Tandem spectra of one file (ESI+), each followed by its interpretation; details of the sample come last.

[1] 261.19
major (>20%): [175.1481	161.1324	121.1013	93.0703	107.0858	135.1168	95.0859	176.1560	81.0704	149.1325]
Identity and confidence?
No confident match or formula. RT = 386 s

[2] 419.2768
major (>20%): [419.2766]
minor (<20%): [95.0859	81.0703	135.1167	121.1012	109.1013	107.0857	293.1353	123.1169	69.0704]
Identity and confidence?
Fragments with one fitting formula: 109.1013 C8H13+, 107.0857 C8H11+, 95.0859 C7H11+, 81.0703 C6H9+, 69.0704 C5H9+. RT = 387 s

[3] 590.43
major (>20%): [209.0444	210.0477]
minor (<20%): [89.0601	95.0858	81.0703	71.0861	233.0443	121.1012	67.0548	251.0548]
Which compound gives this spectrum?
Fragments with one fitting formula: 95.0858 C7H11+, 89.0601 C4H9O2+, 81.0703 C6H9+, 71.0861 C5H11+, 67.0548 C5H7+. RT = 389 s

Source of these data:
Sample origin: Euphorbiaceae
Acquired on: Q-Exactive Plus
Study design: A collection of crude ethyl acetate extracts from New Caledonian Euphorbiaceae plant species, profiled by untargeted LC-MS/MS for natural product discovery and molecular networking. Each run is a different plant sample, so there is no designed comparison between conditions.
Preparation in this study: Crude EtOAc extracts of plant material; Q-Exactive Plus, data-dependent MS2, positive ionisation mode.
Method: Q-Exactive Plus, ddMS2, positive mode
Material: plant crude extract
Setting: New Caledonia
Extract: ethyl acetate
Title: New Caledonian Euphorbiaceae part1
Tags: euphorbiaceae, new-caledonia
